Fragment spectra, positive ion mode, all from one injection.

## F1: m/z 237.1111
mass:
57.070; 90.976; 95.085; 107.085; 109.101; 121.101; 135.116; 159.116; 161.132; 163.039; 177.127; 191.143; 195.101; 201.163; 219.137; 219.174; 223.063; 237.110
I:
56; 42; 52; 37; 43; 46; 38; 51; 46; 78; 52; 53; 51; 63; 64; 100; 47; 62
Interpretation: Ion formula C13H17O4+; adduct and structure open. A better scan would help confirm this. RT 17.6 min.
Fragment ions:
m/z 237.110 C13H17O4+ (precursor)
m/z 195.101 C11H15O3+
m/z 163.039 C9H7O3+
m/z 159.116 C12H15+
m/z 135.116 C10H15+
m/z 121.101 C9H13+
m/z 109.101 C8H13+
m/z 107.085 C8H11+
m/z 95.085 C7H11+
m/z 57.070 C4H9+

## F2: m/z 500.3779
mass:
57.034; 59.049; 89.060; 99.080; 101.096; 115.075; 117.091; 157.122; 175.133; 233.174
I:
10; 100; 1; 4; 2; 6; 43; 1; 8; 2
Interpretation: [M+NH4]+ of C24H50O9, probably PPG (8), CC(O)COC(C)COC(C)COC(C)COC(C)COC(C)COC(C)COC(C)CO. Likely class: Organooxygen compounds. RT 17.6 min.
Fragment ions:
m/z 175.133 C9H19O3+
m/z 117.091 C6H13O2+
m/z 115.075 C6H11O2+
m/z 99.080 C6H11O+
m/z 59.049 C3H7O+
m/z 57.034 C3H5O+
Possible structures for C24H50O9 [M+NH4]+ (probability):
PPG (8), CC(O)COC(C)COC(C)COC(C)COC(C)COC(C)COC(C)COC(C)CO: 0.72
CC(O)COC(C)COC(C)COC(C)COCC(C)OCC(C)OCC(C)OCC(C)O: 0.06
other: 0.22

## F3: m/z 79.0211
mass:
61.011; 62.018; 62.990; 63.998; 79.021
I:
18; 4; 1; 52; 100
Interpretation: Dimethyl sulfoxide, C[S+](C)[O-]; C2H6OS, [M+H]+. No standard was run. RT 17.6 min.
Fragment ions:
m/z 79.021 C2H7OS+ (precursor)
m/z 61.011 C2H5S+
Possible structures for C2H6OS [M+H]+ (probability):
Dimethyl sulfoxide, C[S+](C)[O-]: 0.90
other: 0.10

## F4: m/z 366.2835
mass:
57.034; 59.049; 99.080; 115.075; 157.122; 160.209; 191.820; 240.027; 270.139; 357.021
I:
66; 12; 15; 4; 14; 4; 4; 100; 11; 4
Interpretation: Tentative composition C18H40NO6+. A better scan would help confirm this. RT 17.6 min.

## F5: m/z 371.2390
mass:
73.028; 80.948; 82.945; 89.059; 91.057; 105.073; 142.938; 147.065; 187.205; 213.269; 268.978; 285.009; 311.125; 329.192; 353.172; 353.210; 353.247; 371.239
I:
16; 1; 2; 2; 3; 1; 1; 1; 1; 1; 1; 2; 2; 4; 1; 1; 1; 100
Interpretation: Tentative composition C18H36NaO6+. A better scan would help confirm this. RT 17.6 min.
Fragment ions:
m/z 371.239 C18H36NaO6+ (precursor)
m/z 329.192 C15H30NaO6+
m/z 89.059 C4H9O2+
m/z 73.028 C3H5O2+

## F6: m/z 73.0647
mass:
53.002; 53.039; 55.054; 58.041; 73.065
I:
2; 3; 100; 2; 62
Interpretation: Likely formula C4H8O ([M+H]+, ion C4H9O+). Likely class: Organooxygen compounds. RT 17.6 min.
Fragment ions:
m/z 73.065 C4H9O+ (precursor)
m/z 55.054 C4H7+
Possible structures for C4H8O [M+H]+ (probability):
Butanone, CCC(C)=O: 0.47
2-methylpropanal, CC(C)C=O: 0.11
other: 0.42

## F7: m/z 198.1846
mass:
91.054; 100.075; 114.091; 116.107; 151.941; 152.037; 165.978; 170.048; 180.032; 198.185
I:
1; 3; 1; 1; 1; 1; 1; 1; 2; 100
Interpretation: Likely formula C12H23NO ([M+H]+, ion C12H24NO+). A better scan would help confirm this. RT 17.6 min.
Fragment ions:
m/z 198.185 C12H24NO+ (precursor)
m/z 116.107 C6H14NO+
m/z 114.091 C6H12NO+
m/z 100.075 C5H10NO+
m/z 91.054 C7H7+
Possible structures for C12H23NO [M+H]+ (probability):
Azacyclotridecan-2-one, O=C1CCCCCCCCCCCN1: 0.31
2-octylcyclopropane-1-carboxamide, CCCCCCCCC1CC1C(N)=O: 0.03
other: 0.66

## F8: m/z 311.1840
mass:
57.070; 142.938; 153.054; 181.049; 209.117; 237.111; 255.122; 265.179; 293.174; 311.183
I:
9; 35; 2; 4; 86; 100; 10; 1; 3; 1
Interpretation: Likely formula C17H26O5 ([M+H]+, ion C17H27O5+). RT 17.6 min.
Fragment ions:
m/z 311.183 C17H27O5+ (precursor)
m/z 255.122 C13H19O5+
m/z 237.111 C13H17O4+
m/z 209.117 C12H17O3+
m/z 57.070 C4H9+

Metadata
MS platform: Q Exactive HF
Study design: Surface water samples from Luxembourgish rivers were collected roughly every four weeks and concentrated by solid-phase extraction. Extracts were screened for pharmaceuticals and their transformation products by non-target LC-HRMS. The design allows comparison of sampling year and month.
Material: river surface water
Extract: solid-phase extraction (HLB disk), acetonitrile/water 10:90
Setting: river, Luxembourg monitoring
Method: LC-HRMS Q Exactive HF, positive mode
Dataset: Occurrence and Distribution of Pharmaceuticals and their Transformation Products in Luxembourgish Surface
